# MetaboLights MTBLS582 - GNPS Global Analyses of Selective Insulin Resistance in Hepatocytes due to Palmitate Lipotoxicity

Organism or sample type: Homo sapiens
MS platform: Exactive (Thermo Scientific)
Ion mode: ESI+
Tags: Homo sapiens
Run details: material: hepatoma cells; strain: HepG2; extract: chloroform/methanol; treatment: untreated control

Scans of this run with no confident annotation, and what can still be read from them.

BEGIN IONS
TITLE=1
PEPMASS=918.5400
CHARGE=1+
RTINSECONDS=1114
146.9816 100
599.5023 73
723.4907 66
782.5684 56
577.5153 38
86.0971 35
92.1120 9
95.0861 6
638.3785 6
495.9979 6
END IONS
Small ions: 95.0861 C7H11+, 86.0971 C5H12N+.

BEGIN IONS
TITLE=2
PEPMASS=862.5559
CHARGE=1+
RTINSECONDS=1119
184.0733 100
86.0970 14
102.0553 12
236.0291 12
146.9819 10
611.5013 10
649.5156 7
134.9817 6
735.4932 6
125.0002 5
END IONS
Small ions: 102.0553 C4H8NO2+, 86.0970 C5H12N+.

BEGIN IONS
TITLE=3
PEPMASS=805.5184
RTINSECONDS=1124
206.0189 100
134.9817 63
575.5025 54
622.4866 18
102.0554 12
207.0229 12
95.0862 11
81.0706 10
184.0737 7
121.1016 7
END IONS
Small ions: 121.1016 C9H13+, 102.0554 C4H8NO2+, 95.0862 C7H11+, 81.0706 C6H9+.

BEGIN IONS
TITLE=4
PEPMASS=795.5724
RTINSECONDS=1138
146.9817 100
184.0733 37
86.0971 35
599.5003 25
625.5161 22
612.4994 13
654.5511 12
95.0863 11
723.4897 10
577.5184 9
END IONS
Small ions: 95.0863 C7H11+, 86.0971 C5H12N+.

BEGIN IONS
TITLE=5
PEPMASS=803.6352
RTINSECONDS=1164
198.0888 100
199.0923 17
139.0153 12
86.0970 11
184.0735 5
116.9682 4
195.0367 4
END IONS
Tentative composition C45H89NO8P+. The selected precursor is its M+1 isotope peak.

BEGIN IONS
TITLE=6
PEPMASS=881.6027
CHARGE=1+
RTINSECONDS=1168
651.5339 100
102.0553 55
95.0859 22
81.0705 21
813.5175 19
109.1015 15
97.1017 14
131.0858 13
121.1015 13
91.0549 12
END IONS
Tentative composition C48H86N2O10P+. Another ion of the same compound would help confirm this.
Annotated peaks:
81.0705 C6H9+
91.0549 C7H7+
95.0859 C7H11+
97.1017 C7H13+
102.0553 C4H8NO2+
109.1015 C8H13+
121.1015 C9H13+
131.0858 C10H11+

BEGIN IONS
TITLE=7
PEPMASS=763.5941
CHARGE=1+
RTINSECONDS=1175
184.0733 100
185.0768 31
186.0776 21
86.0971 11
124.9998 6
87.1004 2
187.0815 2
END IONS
Tentative composition C41H84N2O8P+.
Annotated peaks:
86.0971 C5H12N+
124.9998 C2H6O4P+
184.0733 C5H15NO4P+

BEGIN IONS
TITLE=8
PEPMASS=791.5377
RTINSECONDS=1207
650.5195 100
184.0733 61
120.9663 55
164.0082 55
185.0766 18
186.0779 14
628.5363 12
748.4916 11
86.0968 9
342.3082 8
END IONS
Losses from the precursor: C2H8NO4P to 650.5195. Small ions: 86.0968 C5H12N+.

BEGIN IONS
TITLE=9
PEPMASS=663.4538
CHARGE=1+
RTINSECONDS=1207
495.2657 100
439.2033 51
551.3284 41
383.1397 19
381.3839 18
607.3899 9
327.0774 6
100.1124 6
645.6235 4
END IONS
Tentative composition C42H64O4P+. The call may need more than this one scan.

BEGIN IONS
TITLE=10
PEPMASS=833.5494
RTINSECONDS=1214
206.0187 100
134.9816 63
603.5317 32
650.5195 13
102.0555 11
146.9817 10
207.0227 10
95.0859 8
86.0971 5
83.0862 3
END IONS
Small ions: 102.0555 C4H8NO2+, 95.0859 C7H11+.

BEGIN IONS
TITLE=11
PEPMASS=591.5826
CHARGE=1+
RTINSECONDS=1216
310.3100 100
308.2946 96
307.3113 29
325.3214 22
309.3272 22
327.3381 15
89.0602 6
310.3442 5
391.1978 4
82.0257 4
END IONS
C38H75N2O2+; most likely C38H74N2O2 as [M+H]+. No structure assigned.

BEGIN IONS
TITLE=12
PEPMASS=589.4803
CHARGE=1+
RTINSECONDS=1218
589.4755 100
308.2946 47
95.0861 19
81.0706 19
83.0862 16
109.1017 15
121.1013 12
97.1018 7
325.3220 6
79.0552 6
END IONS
Small ions: 121.1013 C9H13+, 109.1017 C8H13+, 97.1018 C7H13+, 95.0861 C7H11+, 83.0862 C6H11+, 81.0706 C6H9+.

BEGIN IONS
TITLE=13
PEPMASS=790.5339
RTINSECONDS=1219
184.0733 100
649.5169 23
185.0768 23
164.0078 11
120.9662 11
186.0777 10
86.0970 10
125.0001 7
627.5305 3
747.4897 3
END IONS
Tentative composition C43H78NNaO8P+.
Annotated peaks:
86.0970 C5H12N+
164.0078 C6H5NaO4+•

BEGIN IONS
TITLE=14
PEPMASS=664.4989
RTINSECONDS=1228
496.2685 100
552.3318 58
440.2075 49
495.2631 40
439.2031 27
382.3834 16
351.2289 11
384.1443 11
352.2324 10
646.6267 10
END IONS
No confident match or formula.

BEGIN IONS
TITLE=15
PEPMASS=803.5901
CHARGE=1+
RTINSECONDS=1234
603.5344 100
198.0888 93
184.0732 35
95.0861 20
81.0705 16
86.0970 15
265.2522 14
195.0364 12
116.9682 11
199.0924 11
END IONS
Tentative composition C43H84N2O9P+.
Annotated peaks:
81.0705 C6H9+
86.0970 C5H12N+
95.0861 C7H11+
184.0732 C5H15NO4P+
198.0888 C6H17NO4P+
603.5344 C34H71N2O6+
Structure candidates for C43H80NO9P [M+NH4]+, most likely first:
CCCCCCCCC=CCCCCCCCC(=O)OCC(COP(=O)(O)OCC(N)C(C)=O)OC(=O)CCCCCCCC=CCCCCCCCC 43%
something else 57%

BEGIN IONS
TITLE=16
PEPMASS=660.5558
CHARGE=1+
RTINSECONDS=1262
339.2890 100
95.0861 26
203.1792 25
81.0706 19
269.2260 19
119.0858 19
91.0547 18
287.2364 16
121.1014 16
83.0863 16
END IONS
Ion formula C41H74NO5+; adduct and structure open. Class: Glycerolipids.
Annotated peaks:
81.0706 C6H9+
83.0863 C6H11+
91.0547 C7H7+
95.0861 C7H11+
119.0858 C9H11+
121.1014 C9H13+

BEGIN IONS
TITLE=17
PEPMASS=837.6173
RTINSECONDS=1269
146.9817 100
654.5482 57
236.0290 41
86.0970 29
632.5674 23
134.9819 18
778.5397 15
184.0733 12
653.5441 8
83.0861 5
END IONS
A weak lead: PC 38:2, C46H88NO8P, [M+Na]+. The selected precursor is its M+1 isotope peak.

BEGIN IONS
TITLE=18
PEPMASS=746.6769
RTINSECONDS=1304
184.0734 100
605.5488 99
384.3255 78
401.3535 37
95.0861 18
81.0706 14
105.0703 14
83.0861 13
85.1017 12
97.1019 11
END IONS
Small ions: 105.0703 C8H9+, 97.1019 C7H13+, 95.0861 C7H11+, 85.1017 C6H13+, 83.0861 C6H11+, 81.0706 C6H9+.

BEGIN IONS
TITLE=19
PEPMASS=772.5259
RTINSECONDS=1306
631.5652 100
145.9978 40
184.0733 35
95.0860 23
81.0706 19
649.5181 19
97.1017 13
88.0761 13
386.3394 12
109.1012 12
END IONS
Small ions: 109.1012 C8H13+, 97.1017 C7H13+, 95.0860 C7H11+, 88.0761 C4H10NO+, 81.0706 C6H9+.

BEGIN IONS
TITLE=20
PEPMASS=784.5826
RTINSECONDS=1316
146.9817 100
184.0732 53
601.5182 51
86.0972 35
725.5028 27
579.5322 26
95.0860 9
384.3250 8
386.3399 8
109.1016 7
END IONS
Tentative composition C42H84NNaO8P+. Class: Glycerophospholipids.
Annotated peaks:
86.0972 C5H12N+
95.0860 C7H11+
109.1016 C8H13+
146.9817 C2H5NaO4P+
386.3399 C24H45NNaO+
601.5182 C37H70NaO4+

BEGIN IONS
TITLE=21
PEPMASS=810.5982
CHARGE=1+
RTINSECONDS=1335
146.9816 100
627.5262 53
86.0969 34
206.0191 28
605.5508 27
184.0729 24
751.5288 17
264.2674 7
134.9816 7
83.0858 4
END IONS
Losses from the precursor: C3H9N to 751.5288. Small ions: 86.0969 C5H12N+.

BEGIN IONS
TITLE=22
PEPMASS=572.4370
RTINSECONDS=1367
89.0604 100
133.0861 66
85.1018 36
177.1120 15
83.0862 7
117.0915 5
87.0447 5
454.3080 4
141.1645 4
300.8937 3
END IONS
Tentatively CCCCCCCCCCOCCOCCOCCOCCOCCOCCOCCOCCOCCO or a related isomer (C28H58O10, [M+NH4]+). Class: Organooxygen compounds.
Annotated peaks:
83.0862 C6H11+
85.1018 C6H13+
87.0447 C4H7O2+
89.0604 C4H9O2+
117.0915 C6H13O2+
133.0861 C6H13O3+
177.1120 C8H17O4+
Structure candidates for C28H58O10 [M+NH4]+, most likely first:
CCCCCCCCCCOCCOCCOCCOCCOCCOCCOCCOCCOCCO 32%
CC(C)CCCCCCCOCCOCCOCCOCCOCCOCCOCCOCCOCCO 4%
something else 64%

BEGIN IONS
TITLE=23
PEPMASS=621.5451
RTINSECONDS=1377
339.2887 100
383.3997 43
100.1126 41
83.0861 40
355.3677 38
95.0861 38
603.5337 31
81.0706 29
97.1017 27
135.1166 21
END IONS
Ion formula C39H73O5+; adduct and structure open.

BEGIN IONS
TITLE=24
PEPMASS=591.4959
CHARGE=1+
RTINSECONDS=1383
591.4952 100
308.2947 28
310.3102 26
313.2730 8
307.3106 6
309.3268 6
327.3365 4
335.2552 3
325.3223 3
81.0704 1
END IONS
Tentative composition C35H68NaO5+.

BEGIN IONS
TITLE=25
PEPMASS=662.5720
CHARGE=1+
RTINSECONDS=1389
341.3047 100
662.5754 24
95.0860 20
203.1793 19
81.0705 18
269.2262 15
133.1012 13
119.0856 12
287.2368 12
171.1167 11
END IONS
Ion formula C41H76NO5+; adduct and structure open.

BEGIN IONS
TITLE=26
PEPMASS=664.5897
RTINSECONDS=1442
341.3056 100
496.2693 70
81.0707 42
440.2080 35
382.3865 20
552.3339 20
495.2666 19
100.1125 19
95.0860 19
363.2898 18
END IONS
Small ions: 100.1125 C6H14N+, 95.0860 C7H11+, 81.0707 C6H9+.

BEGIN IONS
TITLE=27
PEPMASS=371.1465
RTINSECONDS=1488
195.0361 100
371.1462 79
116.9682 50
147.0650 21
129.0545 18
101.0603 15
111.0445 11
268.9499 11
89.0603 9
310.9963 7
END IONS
Likely metal adduct ion.

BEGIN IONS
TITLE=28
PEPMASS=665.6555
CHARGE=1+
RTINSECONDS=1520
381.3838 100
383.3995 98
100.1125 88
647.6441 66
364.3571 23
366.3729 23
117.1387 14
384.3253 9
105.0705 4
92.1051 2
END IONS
C42H85N2O3+; most likely C42H84N2O3 as [M+H]+. No structure assigned.

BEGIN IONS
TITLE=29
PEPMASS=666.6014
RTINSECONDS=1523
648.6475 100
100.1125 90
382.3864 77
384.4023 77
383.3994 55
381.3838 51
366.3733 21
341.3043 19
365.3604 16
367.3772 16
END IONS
Small ions: 100.1125 C6H14N+.

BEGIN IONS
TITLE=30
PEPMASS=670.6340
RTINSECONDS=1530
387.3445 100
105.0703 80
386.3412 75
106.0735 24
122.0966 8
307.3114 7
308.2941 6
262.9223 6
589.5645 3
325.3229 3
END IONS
Small ions: 122.0966 C8H12N+, 105.0703 C8H9+.

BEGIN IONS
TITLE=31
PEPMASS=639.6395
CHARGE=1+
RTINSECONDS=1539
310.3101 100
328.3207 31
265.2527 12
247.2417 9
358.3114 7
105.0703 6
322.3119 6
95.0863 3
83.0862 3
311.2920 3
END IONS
Tentative composition C40H83N2O3+.

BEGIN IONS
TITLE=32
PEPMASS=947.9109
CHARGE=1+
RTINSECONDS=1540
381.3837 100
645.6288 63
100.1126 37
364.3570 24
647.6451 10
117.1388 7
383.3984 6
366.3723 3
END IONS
Small ions: 117.1388 C6H17N2+, 100.1126 C6H14N+.

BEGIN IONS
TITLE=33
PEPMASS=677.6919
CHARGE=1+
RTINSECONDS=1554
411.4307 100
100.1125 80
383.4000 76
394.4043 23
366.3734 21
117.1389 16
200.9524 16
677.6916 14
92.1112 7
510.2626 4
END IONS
C44H89N2O2+; most likely C44H88N2O2 as [M+H]+. No structure assigned. Class: Fatty Acyls.
Annotated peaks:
100.1125 C6H14N+
117.1389 C6H17N2+
366.3734 C24H48NO+
383.4000 C24H51N2O+
677.6916 C44H89N2O2+ (precursor)
Structure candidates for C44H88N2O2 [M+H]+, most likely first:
CCCCCCCCCCCCCCCCCCCC(=O)NCCCCCCNC(=O)CCCCCCCCCCCCCCCCC (in silico) 16%
something else 84%

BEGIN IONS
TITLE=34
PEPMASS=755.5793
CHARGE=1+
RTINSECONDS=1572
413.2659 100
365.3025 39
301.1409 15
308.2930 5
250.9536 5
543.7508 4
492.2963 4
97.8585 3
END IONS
Candidate ion formulas, none certain: C42H79N2O9+, score 0.16.
